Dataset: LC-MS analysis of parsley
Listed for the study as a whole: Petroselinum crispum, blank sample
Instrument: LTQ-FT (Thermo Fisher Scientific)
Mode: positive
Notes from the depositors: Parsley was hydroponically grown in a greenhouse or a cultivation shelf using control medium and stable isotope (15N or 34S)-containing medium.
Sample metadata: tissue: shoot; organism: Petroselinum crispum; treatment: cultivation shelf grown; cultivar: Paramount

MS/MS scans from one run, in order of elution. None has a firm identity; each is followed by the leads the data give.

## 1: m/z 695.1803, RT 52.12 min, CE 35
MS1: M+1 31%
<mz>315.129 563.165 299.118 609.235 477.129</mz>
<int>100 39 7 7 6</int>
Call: No confident match or formula.

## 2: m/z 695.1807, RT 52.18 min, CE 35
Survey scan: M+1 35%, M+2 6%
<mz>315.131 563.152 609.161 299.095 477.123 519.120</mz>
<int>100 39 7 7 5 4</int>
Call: Ranked ion formulas (unconfirmed): C25H36N4O17P+ (score 0.18, explains 90%); C35H37O11P2+ (score 0.12, explains 90%).

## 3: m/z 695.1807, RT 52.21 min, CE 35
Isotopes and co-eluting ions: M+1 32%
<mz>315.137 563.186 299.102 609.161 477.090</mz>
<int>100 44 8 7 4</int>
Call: Ranked ion formulas (unconfirmed): C25H36N4O17P+ (score 0.10, explains 81%).

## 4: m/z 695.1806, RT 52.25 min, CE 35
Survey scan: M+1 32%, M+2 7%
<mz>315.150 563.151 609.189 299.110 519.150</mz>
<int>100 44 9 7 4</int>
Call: Ranked ion formulas (unconfirmed): C25H36N4O17P+ (score 0.10, explains 77%).

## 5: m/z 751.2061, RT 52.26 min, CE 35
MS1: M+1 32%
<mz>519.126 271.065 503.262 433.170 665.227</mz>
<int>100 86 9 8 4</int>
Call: Ranked ion formulas (unconfirmed): C28H40N4O18P+ (score 0.15, explains 94%).

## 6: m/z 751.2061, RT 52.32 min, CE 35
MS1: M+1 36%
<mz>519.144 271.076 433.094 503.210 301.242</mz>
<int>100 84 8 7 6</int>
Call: Ranked ion formulas (unconfirmed): C28H40N4O18P+ (score 0.11, explains 97%).

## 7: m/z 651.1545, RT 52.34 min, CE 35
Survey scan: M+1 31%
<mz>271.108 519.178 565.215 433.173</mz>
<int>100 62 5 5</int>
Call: Ranked ion formulas (unconfirmed): C21H37N2O17P2+ (score 0.12, explains 81%).

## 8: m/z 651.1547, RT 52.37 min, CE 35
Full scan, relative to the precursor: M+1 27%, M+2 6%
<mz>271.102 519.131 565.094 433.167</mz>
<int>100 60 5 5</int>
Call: Ranked ion formulas (unconfirmed): C27H32NaO17+ (score 0.13, explains 87%).

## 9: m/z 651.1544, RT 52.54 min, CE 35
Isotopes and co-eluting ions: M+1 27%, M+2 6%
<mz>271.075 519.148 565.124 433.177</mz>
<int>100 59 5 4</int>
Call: Ranked ion formulas (unconfirmed): C23H32N4O16P+ (score 0.22, explains 91%).

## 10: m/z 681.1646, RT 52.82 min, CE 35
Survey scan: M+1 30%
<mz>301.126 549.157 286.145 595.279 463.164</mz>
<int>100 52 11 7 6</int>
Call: Ranked ion formulas (unconfirmed): C24H34N4O17P+ (score 0.08, explains 65%).

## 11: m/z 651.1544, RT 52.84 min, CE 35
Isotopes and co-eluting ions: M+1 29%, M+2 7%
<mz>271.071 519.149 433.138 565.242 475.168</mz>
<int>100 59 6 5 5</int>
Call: Ranked ion formulas (unconfirmed): C23H32N4O16P+ (score 0.12, explains 86%).

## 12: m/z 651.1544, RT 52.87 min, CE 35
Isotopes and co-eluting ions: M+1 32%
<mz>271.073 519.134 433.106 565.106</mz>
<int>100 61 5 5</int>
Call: Ranked ion formulas (unconfirmed): C23H32N4O16P+ (score 0.21, explains 92%).

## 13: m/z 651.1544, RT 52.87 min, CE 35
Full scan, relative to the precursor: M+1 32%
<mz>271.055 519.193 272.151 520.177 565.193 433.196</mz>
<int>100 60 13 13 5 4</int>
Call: Ranked ion formulas (unconfirmed): C37H26F3N2O4S+ (score 0.26, explains 94%); C40H25F2N2O3S+ (score 0.23, explains 94%).

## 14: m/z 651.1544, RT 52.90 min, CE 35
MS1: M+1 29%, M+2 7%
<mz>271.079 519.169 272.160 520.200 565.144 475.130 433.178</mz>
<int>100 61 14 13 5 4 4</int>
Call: Ranked ion formulas (unconfirmed): C23H32N4O16P+ (score 0.10, explains 91%).

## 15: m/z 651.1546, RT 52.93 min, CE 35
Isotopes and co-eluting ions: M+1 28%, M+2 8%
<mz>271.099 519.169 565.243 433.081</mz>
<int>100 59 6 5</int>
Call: Ranked ion formulas (unconfirmed): C23H32N4O16P+ (score 0.10, explains 77%).

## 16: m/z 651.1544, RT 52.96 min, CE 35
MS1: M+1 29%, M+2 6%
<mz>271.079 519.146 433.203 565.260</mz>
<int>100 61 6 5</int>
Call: Ranked ion formulas (unconfirmed): C33H33O10P2+ (score 0.34, explains 88%).

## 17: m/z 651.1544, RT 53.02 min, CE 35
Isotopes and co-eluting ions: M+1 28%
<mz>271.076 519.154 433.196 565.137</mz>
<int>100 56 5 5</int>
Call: Ranked ion formulas (unconfirmed): C21H37N2O17P2+ (score 0.11, explains 96%).

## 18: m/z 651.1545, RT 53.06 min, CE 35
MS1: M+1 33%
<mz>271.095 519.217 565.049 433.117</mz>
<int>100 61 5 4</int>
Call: Ranked ion formulas (unconfirmed): C21H37N2O17P2+ (score 0.10, explains 91%).

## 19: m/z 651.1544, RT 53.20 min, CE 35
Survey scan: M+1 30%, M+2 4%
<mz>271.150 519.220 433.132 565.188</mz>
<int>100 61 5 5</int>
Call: Ranked ion formulas (unconfirmed): C35H28FN4O4S2+ (score 0.09, explains 97%).

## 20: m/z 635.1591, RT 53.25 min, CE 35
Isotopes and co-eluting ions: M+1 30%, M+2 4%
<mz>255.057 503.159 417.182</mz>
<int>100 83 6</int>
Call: Ranked ion formulas (unconfirmed): C23H32N4O15P+ (score 0.10, explains 82%).

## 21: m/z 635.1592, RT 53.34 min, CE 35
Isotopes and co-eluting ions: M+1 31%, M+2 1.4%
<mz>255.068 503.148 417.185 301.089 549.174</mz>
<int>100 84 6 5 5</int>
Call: Ranked ion formulas (unconfirmed): C23H32N4O15P+ (score 0.11, explains 87%).

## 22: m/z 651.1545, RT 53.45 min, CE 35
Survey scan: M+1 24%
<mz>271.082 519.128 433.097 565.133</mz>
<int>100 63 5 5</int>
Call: Ranked ion formulas (unconfirmed): C23H32N4O16P+ (score 0.31, explains 92%).
